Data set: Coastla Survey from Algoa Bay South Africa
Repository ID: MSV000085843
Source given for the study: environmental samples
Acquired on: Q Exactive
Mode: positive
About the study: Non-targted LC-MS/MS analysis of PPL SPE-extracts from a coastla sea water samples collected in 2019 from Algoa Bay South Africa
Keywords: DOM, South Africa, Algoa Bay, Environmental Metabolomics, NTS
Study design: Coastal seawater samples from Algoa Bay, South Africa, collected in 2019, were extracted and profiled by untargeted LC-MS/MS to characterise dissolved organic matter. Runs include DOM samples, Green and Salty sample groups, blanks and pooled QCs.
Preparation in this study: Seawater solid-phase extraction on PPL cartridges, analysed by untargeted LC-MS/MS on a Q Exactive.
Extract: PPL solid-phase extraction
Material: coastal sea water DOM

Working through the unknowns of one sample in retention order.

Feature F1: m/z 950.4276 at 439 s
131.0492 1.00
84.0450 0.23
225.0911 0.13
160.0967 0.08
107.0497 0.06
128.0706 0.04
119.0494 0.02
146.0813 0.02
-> Low-mass fragments fit 160.0967 C7H14NO3+, 107.0497 C7H7O+, 84.0450 C4H6NO+.

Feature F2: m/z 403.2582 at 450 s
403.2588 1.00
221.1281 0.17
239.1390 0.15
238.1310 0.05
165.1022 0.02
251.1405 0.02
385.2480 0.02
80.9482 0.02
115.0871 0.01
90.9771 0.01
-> Tentative formulas, best first: C23H35N2O4+ 0.89. Top candidate: [M+H]+ of C23H34N2O4. Assuming C23H35N2O4+: assigned ions: 385.2480 C23H33N2O3+, 239.1390 C12H19N2O3+, 221.1281 C12H17N2O2+, 165.1022 C9H13N2O+, 115.0871 C5H11N2O+.

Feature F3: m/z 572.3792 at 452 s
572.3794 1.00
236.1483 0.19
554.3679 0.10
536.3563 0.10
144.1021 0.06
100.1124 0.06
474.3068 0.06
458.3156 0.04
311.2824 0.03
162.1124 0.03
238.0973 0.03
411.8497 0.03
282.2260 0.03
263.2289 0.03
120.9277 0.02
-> Tentative composition C30H54NO9+.

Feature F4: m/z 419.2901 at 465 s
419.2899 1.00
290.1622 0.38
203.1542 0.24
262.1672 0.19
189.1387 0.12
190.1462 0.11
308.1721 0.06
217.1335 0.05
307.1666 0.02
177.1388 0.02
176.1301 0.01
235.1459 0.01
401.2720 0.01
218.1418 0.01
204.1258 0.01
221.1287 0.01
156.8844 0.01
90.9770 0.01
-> Tentative composition C24H39N2O4+.
Fragment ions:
- 419.2899 = C24H39N2O4+ (precursor)
- 307.1666 = C16H23N2O4+
- 290.1622 = C16H22N2O3+•
- 262.1672 = C15H22N2O2+•
- 217.1335 = C13H17N2O+
- 203.1542 = C13H19N2+
- 190.1462 = C12H18N2+•
- 189.1387 = C12H17N2+
- 177.1388 = C11H17N2+

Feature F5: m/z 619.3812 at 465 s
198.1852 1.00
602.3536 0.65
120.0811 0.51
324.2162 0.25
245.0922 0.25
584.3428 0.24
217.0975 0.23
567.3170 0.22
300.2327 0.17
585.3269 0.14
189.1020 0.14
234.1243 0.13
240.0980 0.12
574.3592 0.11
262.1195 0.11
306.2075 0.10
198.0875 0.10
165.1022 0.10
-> Tentative composition C31H51N6O7+. Another ion of the same compound would help confirm this.
Fragment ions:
- 602.3536 = C31H48N5O7+
- 584.3428 = C31H46N5O6+
- 574.3592 = C30H48N5O6+
- 306.2075 = C18H28NO3+
- 300.2327 = C20H30NO+
- 262.1195 = C13H16N3O3+
- 245.0922 = C13H13N2O3+
- 240.0980 = C10H14N3O4+
- 234.1243 = C12H16N3O2+
- 217.0975 = C12H13N2O2+
- 198.1852 = C12H24NO+
- 198.0875 = C8H12N3O3+
- 189.1020 = C11H13N2O+
- 165.1022 = C9H13N2O+
- 120.0811 = C8H10N+

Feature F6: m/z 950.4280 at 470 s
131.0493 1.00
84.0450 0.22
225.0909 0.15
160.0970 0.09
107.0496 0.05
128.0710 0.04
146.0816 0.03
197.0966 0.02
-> Low-mass fragments fit 160.0970 C7H14NO3+, 84.0450 C4H6NO+.

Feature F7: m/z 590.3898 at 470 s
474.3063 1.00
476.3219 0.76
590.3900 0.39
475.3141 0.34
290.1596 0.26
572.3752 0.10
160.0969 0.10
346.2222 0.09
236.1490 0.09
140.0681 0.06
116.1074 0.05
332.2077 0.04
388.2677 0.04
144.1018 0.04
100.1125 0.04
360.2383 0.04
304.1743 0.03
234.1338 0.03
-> Tentative formulas, best first: C30H56NO10+ 0.64. Assuming C30H56NO10+: fragment formulas: 476.3219 C24H46NO8+, 474.3063 C24H44NO8+, 346.2222 C17H32NO6+, 332.2077 C16H30NO6+, 290.1596 C13H24NO6+, 236.1490 C10H22NO5+, 160.0969 C7H14NO3+.

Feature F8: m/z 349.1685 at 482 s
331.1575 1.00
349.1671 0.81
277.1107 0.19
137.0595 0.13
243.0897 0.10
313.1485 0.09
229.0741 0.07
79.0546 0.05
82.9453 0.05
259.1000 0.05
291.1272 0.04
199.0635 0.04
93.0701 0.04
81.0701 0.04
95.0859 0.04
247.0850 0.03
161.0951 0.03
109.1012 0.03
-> Mass differences fit H2O to 331.1575. Tentative formulas, best first: C18H26N2O3P+ 0.10.
